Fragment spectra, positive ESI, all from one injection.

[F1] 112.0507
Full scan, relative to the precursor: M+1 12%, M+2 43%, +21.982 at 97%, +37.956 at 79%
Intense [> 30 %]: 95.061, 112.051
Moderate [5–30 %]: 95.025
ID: Ion C4H6N3O+, likely [M+H]+ of C4H5N3O; structure open. Retention 5.0 min. Collision energy 35.

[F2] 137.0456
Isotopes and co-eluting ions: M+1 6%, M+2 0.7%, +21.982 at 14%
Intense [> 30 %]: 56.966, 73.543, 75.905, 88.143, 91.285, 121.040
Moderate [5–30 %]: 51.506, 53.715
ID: Best ion formula, uncertain: C5H5N4O+. Some main peaks are unassigned, so the spectrum may be mixed. Retention 4.7 min. Collision energy 35.

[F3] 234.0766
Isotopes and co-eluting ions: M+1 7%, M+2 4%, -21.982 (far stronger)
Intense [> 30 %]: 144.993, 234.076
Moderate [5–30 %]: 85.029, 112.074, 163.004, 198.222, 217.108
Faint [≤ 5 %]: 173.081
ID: [M+Na]+ of C7H17NO4S; best candidate, uncertain: C[N+](C)(CCO)CCCS(=O)(=O)[O-]. Likely class: Organic sulfonic acids and derivatives. Retention 4.0 min. Collision energy 35.
Ranked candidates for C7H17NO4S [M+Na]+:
- C[N+](C)(CCO)CCCS(=O)(=O)[O-] 56%
- other 44%
Peak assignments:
- 85.029 C4H5O2+
- 112.074 C4H11NNaO+
- 144.993 C3H6NaO3S+ (loss of C4H11NO)
- 163.004 C3H8NaO4S+ (loss of C4H9N)
- 234.076 precursor

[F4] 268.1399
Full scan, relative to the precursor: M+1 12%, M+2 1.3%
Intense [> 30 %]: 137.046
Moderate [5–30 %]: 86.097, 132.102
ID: Ion C11H18N5O3+, likely [M+H]+ of C11H17N5O3; structure open. Retention 4.3 min. Collision energy 35.
Peak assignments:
- 86.097 C5H12N+
- 132.102 C6H14NO2+
- 137.046 C5H5N4O+

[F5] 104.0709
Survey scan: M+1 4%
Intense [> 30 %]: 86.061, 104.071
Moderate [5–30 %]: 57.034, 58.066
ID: Tentatively 3-aminoisobutanoic acid, CC(CN)C(=O)O or a related isomer (C4H9NO2, [M+H]+). Retention 4.4 min. Collision energy 35.
Ranked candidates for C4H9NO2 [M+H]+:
- 3-aminoisobutanoic acid, CC(CN)C(=O)O 40%
- other 60%
Peak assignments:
- 57.034 C3H5O+ (loss of CH5NO)
- 58.066 C3H8N+ (loss of CH2O2)
- 86.061 C4H8NO+ (loss of H2O)
- 104.071 precursor

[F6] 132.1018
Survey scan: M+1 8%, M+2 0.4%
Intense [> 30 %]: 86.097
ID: Ion C6H14NO2+, likely [M+H]+ of C6H13NO2; structure open. Likely class: Carboxylic acids and derivatives. Retention 4.6 min. Collision energy 35.
Ranked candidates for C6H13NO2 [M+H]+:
- Leucine, CC(C)CC(N)C(=O)O 32%
- Norleucine, CCCCC(N)C(=O)O 18%
- Isoleucine, CCC(C)C(N)C(=O)O 4%
- other 46%
Peak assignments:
- 86.097 C5H12N+ (loss of CH2O2)

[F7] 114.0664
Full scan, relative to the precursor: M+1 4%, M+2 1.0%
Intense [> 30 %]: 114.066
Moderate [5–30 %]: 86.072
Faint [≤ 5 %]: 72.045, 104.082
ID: Likely Creatinine, CN1CC(=O)NC1=N (C4H7N3O, [M+H]+). Retention 4.0 min. Collision energy 35.
Ranked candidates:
- Creatinine, CN1CC(=O)NC1=N as [M+H]+ 71%
- Creatine, CN(CC(=O)O)C(=N)N as [M+H-H2O]+ 5%
- other 24%
Peak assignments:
- 72.045 C3H6NO+ (loss of CH2N2)
- 86.072 C3H8N3+ (loss of CO)
- 114.066 precursor

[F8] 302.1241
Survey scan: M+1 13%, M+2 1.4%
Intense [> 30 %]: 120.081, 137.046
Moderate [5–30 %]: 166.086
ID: Best ion formula, uncertain: C14H16N5O3+. A better scan would help confirm this. Retention 4.3 min. Collision energy 35.
Peak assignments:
- 120.081 C8H10N+
- 137.046 C5H5N4O+
- 166.086 C9H12NO2+

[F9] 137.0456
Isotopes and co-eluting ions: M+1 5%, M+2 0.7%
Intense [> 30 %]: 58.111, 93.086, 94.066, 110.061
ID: Best ion formula, uncertain: C5H5N4O+. Some main peaks are unassigned, so the spectrum may be mixed. Retention 4.9 min. Collision energy 35.

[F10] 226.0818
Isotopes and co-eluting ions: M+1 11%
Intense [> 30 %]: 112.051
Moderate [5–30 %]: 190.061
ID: [M+H]+ of C9H11N3O4; best candidate, uncertain: Ancitabine, N=c1ccn2c(n1)OC1C(O)C(CO)OC12. Retention 4.1 min. Collision energy 35.
Ranked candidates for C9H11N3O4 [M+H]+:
- Ancitabine, N=c1ccn2c(n1)OC1C(O)C(CO)OC12 60%
- 3'-deoxy-3',4'-didehydro-cytidine, Nc1ccn(C2OC(CO)=CC2O)c(=O)n1 8%
- N=c1ccn2c(n1)OCC1C(O)C(O)OC12 8%
- N=c1ccn2c(n1)OC1C(CO)C(O)OC12 7%
- other 17%
Peak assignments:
- 112.051 C4H6N3O+
- 190.061 C9H8N3O2+ (loss of 2 H2O)

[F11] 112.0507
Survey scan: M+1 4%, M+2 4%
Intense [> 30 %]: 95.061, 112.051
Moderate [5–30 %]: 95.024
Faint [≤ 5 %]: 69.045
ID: Composition C4H6N3O+; not identified further. Retention 4.7 min. Collision energy 35.

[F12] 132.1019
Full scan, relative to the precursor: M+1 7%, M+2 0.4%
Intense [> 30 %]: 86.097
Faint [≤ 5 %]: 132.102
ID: Ion C6H14NO2+, likely [M+H]+ of C6H13NO2; structure open. Likely class: Carboxylic acids and derivatives. Retention 4.2 min. Collision energy 35.
Ranked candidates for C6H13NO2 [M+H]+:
- Isoleucine, CCC(C)C(N)C(=O)O 27%
- Leucine, CC(C)CC(N)C(=O)O 6%
- other 67%
Peak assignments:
- 86.097 C5H12N+ (loss of CH2O2)
- 132.102 precursor

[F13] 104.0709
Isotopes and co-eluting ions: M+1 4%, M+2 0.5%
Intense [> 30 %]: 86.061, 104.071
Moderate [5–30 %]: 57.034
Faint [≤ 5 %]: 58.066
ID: Tentatively 3-aminoisobutanoic acid, CC(CN)C(=O)O or a related isomer (C4H9NO2, [M+H]+). Retention 4.0 min. Collision energy 35.
Ranked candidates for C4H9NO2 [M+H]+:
- 3-aminoisobutanoic acid, CC(CN)C(=O)O 40%
- other 60%
Peak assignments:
- 57.034 C3H5O+ (loss of CH5NO)
- 58.066 C3H8N+ (loss of CH2O2)
- 86.061 C4H8NO+ (loss of H2O)
- 104.071 precursor

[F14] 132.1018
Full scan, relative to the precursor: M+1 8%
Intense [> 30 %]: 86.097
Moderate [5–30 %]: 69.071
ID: Ion C6H14NO2+, likely [M+H]+ of C6H13NO2; structure open. Likely class: Carboxylic acids and derivatives. Retention 5.0 min. Collision energy 35.
Ranked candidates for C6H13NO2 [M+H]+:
- Norleucine, CCCCC(N)C(=O)O 30%
- Leucine, CC(C)CC(N)C(=O)O 14%
- Isoleucine, CCC(C)C(N)C(=O)O 3%
- other 53%
Peak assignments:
- 69.071 C5H9+ (loss of CH5NO2)
- 86.097 C5H12N+ (loss of CH2O2)

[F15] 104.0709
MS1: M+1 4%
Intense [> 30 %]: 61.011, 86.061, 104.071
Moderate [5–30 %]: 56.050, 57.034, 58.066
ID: [M+H]+ of C4H9NO2; best candidate, uncertain: 3-aminoisobutanoic acid, CC(CN)C(=O)O. Retention 4.8 min. Collision energy 35.
Ranked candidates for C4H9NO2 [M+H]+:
- 3-aminoisobutanoic acid, CC(CN)C(=O)O 61%
- other 39%
Peak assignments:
- 56.050 C3H6N+ (loss of CH4O2)
- 57.034 C3H5O+ (loss of CH5NO)
- 58.066 C3H8N+ (loss of CH2O2)
- 86.061 C4H8NO+ (loss of H2O)
- 104.071 precursor

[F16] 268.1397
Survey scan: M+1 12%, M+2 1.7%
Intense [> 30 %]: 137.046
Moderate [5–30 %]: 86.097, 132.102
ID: Ion C11H18N5O3+, likely [M+H]+ of C11H17N5O3; structure open. Likely class: Carboxylic acids and derivatives. Retention 4.7 min. Collision energy 35.
Peak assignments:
- 86.097 C5H12N+
- 132.102 C6H14NO2+
- 137.046 C5H5N4O+

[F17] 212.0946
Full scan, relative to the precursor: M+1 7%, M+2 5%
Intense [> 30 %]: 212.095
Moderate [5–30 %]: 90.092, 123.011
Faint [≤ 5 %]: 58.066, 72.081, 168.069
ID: Composition C7H18NO4S+; not identified further. Likely class: Organic sulfonic acids and derivatives. Retention 4.8 min. Collision energy 35.
Ranked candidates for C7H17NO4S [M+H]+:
- C[N+](C)(CCO)CCCS(=O)(=O)[O-] 30%
- other 70%
Peak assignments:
- 58.066 C3H8N+
- 72.081 C4H10N+
- 90.092 C4H12NO+
- 123.011 C3H7O3S+ (loss of C4H11NO)
- 168.069 C5H14NO3S+ (loss of C2H4O)
- 212.095 precursor

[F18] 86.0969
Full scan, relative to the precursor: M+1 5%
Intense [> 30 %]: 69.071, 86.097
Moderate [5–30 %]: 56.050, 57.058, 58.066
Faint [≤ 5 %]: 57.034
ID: Mass differences fit NH3 to 69.071. Fragments with one fitting formula: 69.071 C5H9+, 58.066 C3H8N+. No confident formula. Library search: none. Retention 4.9 min. Collision energy 35.

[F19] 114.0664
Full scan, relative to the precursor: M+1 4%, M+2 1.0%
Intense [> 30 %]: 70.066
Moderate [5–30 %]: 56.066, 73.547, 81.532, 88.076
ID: Composition C4H8N3O+; not identified further. A better scan would help confirm this. Retention 4.0 min. Collision energy 35.

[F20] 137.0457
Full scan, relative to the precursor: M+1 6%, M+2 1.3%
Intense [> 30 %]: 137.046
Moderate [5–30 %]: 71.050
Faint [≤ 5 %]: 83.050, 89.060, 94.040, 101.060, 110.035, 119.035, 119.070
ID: Composition C5H5N4O+; not identified further. Retention 4.2 min. Collision energy 35.

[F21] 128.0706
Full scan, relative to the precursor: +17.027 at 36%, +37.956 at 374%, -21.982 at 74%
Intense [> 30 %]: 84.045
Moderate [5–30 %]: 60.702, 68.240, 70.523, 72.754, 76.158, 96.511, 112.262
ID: Composition C6H10NO2+; not identified further. A better scan would help confirm this. Some main peaks are unassigned, so the spectrum may be mixed. Retention 3.9 min. Collision energy 35.

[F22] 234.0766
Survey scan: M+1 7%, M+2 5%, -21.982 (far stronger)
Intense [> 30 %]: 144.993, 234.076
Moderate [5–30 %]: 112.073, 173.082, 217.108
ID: [M+Na]+ of C7H17NO4S; best candidate, uncertain: C[N+](C)(CCO)CCCS(=O)(=O)[O-]. Likely class: Organic sulfonic acids and derivatives. Retention 4.7 min. Collision energy 35.
Ranked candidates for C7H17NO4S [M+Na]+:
- C[N+](C)(CCO)CCCS(=O)(=O)[O-] 59%
- other 41%
Peak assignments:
- 112.073 C4H11NNaO+
- 144.993 C3H6NaO3S+ (loss of C4H11NO)
- 234.076 precursor

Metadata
Species: Mus musculus
Acquired on: Thermo Q Exactive Orbitrap
Study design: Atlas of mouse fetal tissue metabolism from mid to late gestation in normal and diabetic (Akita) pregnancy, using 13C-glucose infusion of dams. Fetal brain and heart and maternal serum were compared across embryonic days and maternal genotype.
Sample: health: normal pregnancy (euglycemic); material: fetal brain; time: embryonic day 18; treatment: 13C-glucose infusion of dam for 3 hours; genotype: wild type dam
Dataset: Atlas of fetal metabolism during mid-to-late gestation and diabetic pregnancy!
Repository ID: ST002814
